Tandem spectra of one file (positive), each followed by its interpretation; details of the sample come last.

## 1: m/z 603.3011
86.099  115, 116.072  173 <C5H10NO2+>, 120.082  144 <C8H10N+>, 137.060  124 <C8H9O2+>, 180.102  1000 <C10H14NO2+>, 200.093  131 <C9H14NO4+>, 263.138  719, 295.164  163, 303.170  421, 313.178  625 <C15H25N2O5+>, 314.180  189, 341.171  165 <C16H25N2O6+>, 601.309  116, 603.307  124 <C30H43N4O9+ (precursor)>
What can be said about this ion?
Tentative composition C30H43N4O9+. Observed at 4.5 min.

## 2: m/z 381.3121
72.082  277 <C4H10N+>, 81.071  188 <C6H9+>, 95.085  230 <C7H11+>, 131.087  226 <C10H11+>, 145.101  209 <C11H13+>, 147.080  185 <C10H11O+>, 178.122  179, 187.111  275 <C13H15O+ (loss of C9H26N2O2)>, 229.195  386, 257.191  419, 328.266  354 <C22H34NO+ (loss of 2 H2O + NH3)>, 346.274  816 <C22H36NO2+ (loss of H2O + NH3)>, 347.278  202, 363.301  1000 <C22H39N2O2+ (loss of H2O)>
Annotation?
Likely formula C22H40N2O3 ([M+H]+, ion C22H41N2O3+). This scan alone may not settle the call. Observed at 4.6 min.

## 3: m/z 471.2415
119.086  142 <C9H11+>, 121.102  158 <C9H13+>, 133.101  184 <C10H13+>, 135.118  166 <C10H15+>, 145.101  199 <C11H13+>, 147.117  351 <C11H15+>, 159.117  412 <C12H15+>, 161.133  281 <C12H17+>, 173.133  195 <C13H17+>, 199.147  189, 213.165  174 <C16H21+>, 337.253  346, 355.264  1000, 356.266  264
What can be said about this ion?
Tentative composition C24H39O7S+. Class: Steroids and steroid derivatives. Observed at 4.6 min.

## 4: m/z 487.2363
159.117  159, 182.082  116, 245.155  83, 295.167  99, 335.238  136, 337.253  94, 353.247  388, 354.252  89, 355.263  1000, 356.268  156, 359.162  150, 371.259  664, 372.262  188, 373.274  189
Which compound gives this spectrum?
Tentative composition C24H39O8S+. This scan alone may not settle the call. Observed at 4.6 min.

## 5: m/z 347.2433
93.070  220 <C7H9+>, 95.086  248 <C7H11+>, 107.087  219 <C8H11+>, 109.101  277 <C8H13+>, 121.102  432 <C9H13+>, 131.086  206 <C10H11+>, 133.102  317 <C10H13+>, 135.118  202 <C10H15+>, 145.102  211 <C11H13+>, 159.117  223 <C12H15+ (loss of C6H20O6)>, 247.208  213, 275.201  711 <C18H27O2+ (loss of H8O4)>, 293.212  1000 <C18H29O3+ (loss of 3 H2O)>, 294.214  200
Identity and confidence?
Likely formula C18H34O6 ([M+H]+, ion C18H35O6+). Observed at 4.7 min.
Structure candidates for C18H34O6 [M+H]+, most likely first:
Phloionic acid, O=C(O)CCCCCCCC(O)C(O)CCCCCCCC(=O)O (0.30)
not listed (0.70)

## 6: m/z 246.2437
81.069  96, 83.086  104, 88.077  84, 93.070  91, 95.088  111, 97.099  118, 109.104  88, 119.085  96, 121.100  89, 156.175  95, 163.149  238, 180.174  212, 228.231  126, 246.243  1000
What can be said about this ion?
Tentative composition C14H32NO2+. This scan alone may not settle the call. Observed at 4.7 min.

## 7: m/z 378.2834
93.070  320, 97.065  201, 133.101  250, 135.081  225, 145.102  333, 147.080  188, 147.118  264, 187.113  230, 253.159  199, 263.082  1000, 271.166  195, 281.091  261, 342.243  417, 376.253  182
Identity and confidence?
Small ions: 147.118 C11H15+, 145.102 C11H13+, 135.081 C9H11O+, 93.070 C7H9+. No formula scored well. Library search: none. Observed at 4.7 min.

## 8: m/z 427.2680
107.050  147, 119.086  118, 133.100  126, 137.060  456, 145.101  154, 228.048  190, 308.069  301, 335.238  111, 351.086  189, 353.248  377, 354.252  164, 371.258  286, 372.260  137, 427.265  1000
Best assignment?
Small ions: 107.050 C7H7O+. No formula scored well. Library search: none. Observed at 4.8 min.

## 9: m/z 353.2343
105.069  235 <C8H9+>, 107.086  264 <C8H11+>, 119.087  235 <C9H11+>, 121.101  293 <C9H13+>, 133.101  271 <C10H13+>, 145.103  468, 147.116  535 <C11H15+>, 157.102  258 <C12H13+ (loss of C8H20O5)>, 159.118  519 <C12H15+ (loss of C8H18O5)>, 171.118  221 <C13H15+ (loss of C7H18O5)>, 173.132  223, 199.149  369, 213.165  289, 353.233  1000 <C20H33O5+ (precursor)>
What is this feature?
Tentative composition C20H33O5+. This scan alone may not settle the call. Observed at 4.8 min.

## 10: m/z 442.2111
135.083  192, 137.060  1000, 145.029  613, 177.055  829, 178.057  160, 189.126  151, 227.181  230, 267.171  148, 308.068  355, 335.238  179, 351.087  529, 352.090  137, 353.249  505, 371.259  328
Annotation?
Small ions: 137.060 C8H9O2+. No formula scored well. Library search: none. Observed at 4.8 min.

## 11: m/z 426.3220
133.102  275 <C10H13+>, 145.101  352 <C11H13+>, 147.118  422 <C11H15+>, 159.118  403 <C12H15+>, 161.132  403 <C12H17+>, 213.164  265 <C16H21+>, 247.168  298, 255.211  273, 261.186  380, 353.248  985, 355.265  1000 <C24H35O2+ (loss of H9NO3)>, 356.266  277, 371.259  586, 373.273  792
Annotation?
Tentatively cholic acid, CC(CCC(=O)O)C1CCC2C3C(O)CC4CC(O)CCC4(C)C3CC(O)C12C or a related isomer (C24H40O5, [M+NH4]+). Class: Steroids and steroid derivatives. Observed at 4.9 min.
Structure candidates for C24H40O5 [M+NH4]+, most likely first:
avicholic acid, CC(CCC(=O)O)C1C(O)CC2C3C(O)CC4CC(O)CCC4(C)C3CCC21C (0.16)
cholic acid, CC(CCC(=O)O)C1CCC2C3C(O)CC4CC(O)CCC4(C)C3CC(O)C12C (0.07)
1beta,3alpha,7alpha-Trihydroxy-5beta-cholan-24-oic Acid, CC(CCC(=O)O)C1CCC2C3C(O)CC4CC(O)CC(O)C4(C)C3CCC12C (0.05)
CC(CCC(=O)O)C1CC(O)C2C3CCC4CC(O)CCC4(C)C3C(O)CC12C (0.05)
not listed (0.67)

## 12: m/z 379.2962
72.081  139 <C4H10N+>, 93.071  81 <C7H9+>, 95.086  121 <C7H11+>, 109.101  135 <C8H13+>, 133.101  83 <C10H13+>, 227.181  95, 245.190  128 <C17H25O+ (loss of C5H14N2O2)>, 255.175  80, 344.258  296 <C22H34NO2+ (loss of H2O + NH3)>, 345.263  84, 361.284  216, 362.271  337 <C22H36NO3+ (loss of NH3)>, 363.272  85, 379.296  1000 <C22H39N2O3+ (precursor)>
Identity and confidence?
The ion is C22H39N2O3+. This scan alone may not settle the call. Observed at 4.9 min.

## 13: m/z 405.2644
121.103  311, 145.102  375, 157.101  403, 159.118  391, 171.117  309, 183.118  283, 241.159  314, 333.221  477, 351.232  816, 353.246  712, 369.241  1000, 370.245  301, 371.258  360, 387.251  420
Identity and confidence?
Likely formula C24H36O5 ([M+H]+, ion C24H37O5+). Observed at 4.9 min.

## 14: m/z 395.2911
70.065  357 <C4H8N+>, 147.081  576 <C10H11O+>, 151.076  423 <C9H11O2+>, 161.096  288 <C11H13O+>, 163.076  534 <C10H11O2+>, 175.076  397 <C11H11O2+>, 175.112  288 <C12H15O+>, 245.191  577 <C17H25O+ (loss of C5H14N2O3)>, 255.175  349, 273.186  437, 330.244  1000 <C21H32NO2+ (loss of CH7NO2)>, 359.269  825, 360.258  346, 377.280  703 <C22H37N2O3+ (loss of H2O)>
What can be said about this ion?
Likely formula C22H38N2O4 ([M+H]+, ion C22H39N2O4+). This scan alone may not settle the call. Observed at 4.9 min.

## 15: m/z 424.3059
123.056  216, 145.102  125 <C11H13+>, 147.117  110 <C11H15+>, 159.117  112 <C12H15+>, 197.134  109 <C15H17+>, 211.150  124 <C16H19+>, 225.164  127 <C17H21+ (loss of C7H21NO5)>, 243.137  153, 335.238  325 <C24H31O+ (loss of H11NO4)>, 353.248  1000 <C24H33O2+ (loss of H9NO3)>, 354.252  269, 371.258  660 <C24H35O3+ (loss of 2 H2O + NH3)>, 372.261  205, 389.266  124
Annotation?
[M+NH4]+ of C24H38O5; best candidate, uncertain: 7-Ketodeoxycholic acid, CC(CCC(=O)O)C1CCC2C3C(=O)CC4CC(O)CCC4(C)C3CC(O)C12C. Class: Steroids and steroid derivatives. Observed at 5.1 min.
Structure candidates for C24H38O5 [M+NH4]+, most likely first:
7-Ketodeoxycholic acid, CC(CCC(=O)O)C1CCC2C3C(=O)CC4CC(O)CCC4(C)C3CC(O)C12C (0.63)
not listed (0.37)

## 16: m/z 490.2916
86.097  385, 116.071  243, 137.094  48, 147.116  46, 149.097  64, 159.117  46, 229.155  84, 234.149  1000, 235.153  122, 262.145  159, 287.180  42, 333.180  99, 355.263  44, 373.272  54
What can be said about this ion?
Small ions: 149.097 C10H13O+, 116.071 C5H10NO2+, 86.097 C5H12N+. Possible markers: 86.097 (leucine or isoleucine immonium). No formula scored well. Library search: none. Observed at 5.1 min.

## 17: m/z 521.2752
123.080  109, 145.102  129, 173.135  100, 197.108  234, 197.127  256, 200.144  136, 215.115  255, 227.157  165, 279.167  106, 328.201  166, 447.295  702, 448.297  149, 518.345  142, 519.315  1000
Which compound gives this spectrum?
Tentative composition C28H41O9+. This spectrum alone may not be enough to confirm it. Much of the strong signal is not assigned to this ion. Observed at 5.1 min.

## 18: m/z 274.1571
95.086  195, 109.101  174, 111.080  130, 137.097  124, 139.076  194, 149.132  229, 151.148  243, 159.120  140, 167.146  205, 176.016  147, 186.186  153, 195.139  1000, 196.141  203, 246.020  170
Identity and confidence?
Small ions: 139.076 C8H11O2+, 137.097 C9H13O+, 109.101 C8H13+, 95.086 C7H11+. No formula scored well. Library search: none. Observed at 5.1 min.

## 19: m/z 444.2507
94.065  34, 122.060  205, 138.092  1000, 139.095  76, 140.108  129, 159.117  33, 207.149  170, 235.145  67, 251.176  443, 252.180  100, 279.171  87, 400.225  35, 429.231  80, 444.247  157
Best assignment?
Small ions: 140.108 C8H14NO+, 138.092 C8H12NO+, 122.060 C7H8NO+. No formula scored well. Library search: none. Observed at 5.1 min.

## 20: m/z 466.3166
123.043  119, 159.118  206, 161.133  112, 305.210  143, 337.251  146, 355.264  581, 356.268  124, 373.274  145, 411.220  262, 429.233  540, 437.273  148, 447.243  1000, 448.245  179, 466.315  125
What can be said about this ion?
Tentative composition C26H44NO6+. This scan alone may not settle the call. Observed at 5.1 min.

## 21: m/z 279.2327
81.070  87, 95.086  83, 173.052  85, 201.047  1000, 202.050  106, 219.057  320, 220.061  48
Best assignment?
The ion is C18H31O2+. This scan alone may not settle the call. Much of the strong signal is not assigned to this ion. Observed at 5.2 min.

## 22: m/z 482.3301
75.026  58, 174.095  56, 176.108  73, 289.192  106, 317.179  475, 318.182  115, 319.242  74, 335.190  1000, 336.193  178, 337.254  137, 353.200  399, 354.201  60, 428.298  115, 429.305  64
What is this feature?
Tentative composition C27H48NO4S+. This scan alone may not settle the call. Observed at 5.2 min.

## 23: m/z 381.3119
123.081  146, 135.080  211 <C9H11O+>, 149.096  177 <C10H13O+>, 151.076  521 <C9H11O2+>, 163.076  429 <C10H11O2+>, 175.113  148 <C12H15O+>, 247.205  150, 257.189  156, 275.201  367, 292.227  302 <C18H30NO2+ (loss of C4H11NO)>, 346.274  1000 <C22H36NO2+ (loss of H2O + NH3)>, 347.278  211, 363.300  752, 364.302  174
What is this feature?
Tentative composition C22H41N2O3+. Observed at 5.2 min.

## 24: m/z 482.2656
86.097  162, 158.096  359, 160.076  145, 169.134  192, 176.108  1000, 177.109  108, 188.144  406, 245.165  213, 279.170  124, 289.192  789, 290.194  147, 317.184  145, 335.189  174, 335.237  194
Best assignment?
Small ions: 158.096 C11H12N+, 86.097 C5H12N+. Possible markers: 86.097 (leucine or isoleucine immonium). No formula scored well. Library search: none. Observed at 5.2 min.

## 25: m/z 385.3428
121.102  222 <C9H13+>, 135.117  210 <C10H15+>, 145.102  251 <C11H13+>, 157.101  203 <C12H13+>, 159.117  400 <C12H15+>, 197.134  203 <C15H17+ (loss of C7H28N2O3)>, 211.149  189 <C16H19+ (loss of C6H26N2O3)>, 335.238  245, 350.306  1000 <C22H40NO2+ (loss of H2O + NH3)>, 351.310  270, 353.246  686, 367.332  527 <C22H43N2O2+ (loss of H2O)>, 368.336  188, 371.259  630
Identity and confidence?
Tentative composition C22H45N2O3+. Observed at 5.3 min.

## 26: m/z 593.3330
124.076  57 <C7H10NO+>, 180.102  1000 <C10H14NO2+>, 181.106  114, 210.092  43 <C14H12NO+>, 238.086  86 <C15H12NO2+>, 303.170  586 <C17H23N2O3+>, 304.174  114, 343.166  107 <C19H23N2O4+>, 344.173  92, 468.248  106, 469.252  40
What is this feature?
[M+H]+ of C33H44N4O6; best candidate, uncertain: Urobilinogen, CCC1=C(C)C(Cc2[nH]c(Cc3[nH]c(CC4NC(=O)C(C)=C4CC)c(C)c3CCC(=O)O)c(CCC(=O)O)c2C)NC1=O. Class: Tetrapyrroles and derivatives. Observed at 5.4 min.
Structure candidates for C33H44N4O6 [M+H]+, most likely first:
Urobilinogen, CCC1=C(C)C(Cc2[nH]c(Cc3[nH]c(CC4NC(=O)C(C)=C4CC)c(C)c3CCC(=O)O)c(CCC(=O)O)c2C)NC1=O (0.68)
CCC1=C(C)C(Cc2[nH]c(Cc3[nH]c(CC4NC(=O)C(CC)=C4C)c(C)c3CCC(=O)O)c(CCC(=O)O)c2C)NC1=O (0.06)
not listed (0.26)

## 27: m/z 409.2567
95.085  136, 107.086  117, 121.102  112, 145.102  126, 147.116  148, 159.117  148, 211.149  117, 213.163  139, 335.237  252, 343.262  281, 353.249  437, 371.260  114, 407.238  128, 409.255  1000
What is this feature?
Small ions: 159.117 C12H15+, 145.102 C11H13+, 121.102 C9H13+, 107.086 C8H11+, 95.085 C7H11+. No formula scored well. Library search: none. Observed at 5.4 min.

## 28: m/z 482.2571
109.102  80 <C8H13+>, 123.042  104, 123.080  98, 126.023  129 <C2H8NO3S+>, 135.081  102 <C9H11O+>, 149.095  72, 151.076  1000 <C9H11O2+>, 162.113  301 <C7H16NO3+>, 163.112  79 <C11H15O+>, 175.113  108 <C12H15O+>, 175.148  90 <C13H19+>, 177.091  94 <C11H13O2+>, 191.108  335 <C12H15O2+>, 205.123  169 <C13H17O2+>
What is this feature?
Likely formula C25H39NO6S ([M+H]+, ion C25H40NO6S+). Observed at 5.4 min.
Structure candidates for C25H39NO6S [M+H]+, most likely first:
CC(=CCCC1(C)CCc2cc(O)c(C)c(C)c2O1)CCCC(C)C(=O)NCCS(=O)(=O)O (in silico) (0.22)
not listed (0.78)

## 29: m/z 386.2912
81.069  83, 83.087  87, 85.030  98, 95.086  670 <C7H11+>, 97.101  80 <C7H13+>, 109.102  499 <C8H13+>, 123.117  248 <C9H15+>, 144.102  170 <C7H14NO2+>, 165.164  239 <C12H21+>, 183.175  349 <C12H23O+>, 229.109  185, 230.112  88, 231.122  67, 386.290  1000 <C21H40NO5+ (precursor)>
What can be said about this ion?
Likely formula C21H39NO5 ([M+H]+, ion C21H40NO5+). Observed at 5.4 min.

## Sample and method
Sample origin: Mus musculus
MS platform: maXis
Preparation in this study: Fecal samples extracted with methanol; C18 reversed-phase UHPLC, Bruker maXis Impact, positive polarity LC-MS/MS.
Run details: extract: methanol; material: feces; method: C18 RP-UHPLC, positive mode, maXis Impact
Title: SEED Mouse Fecal
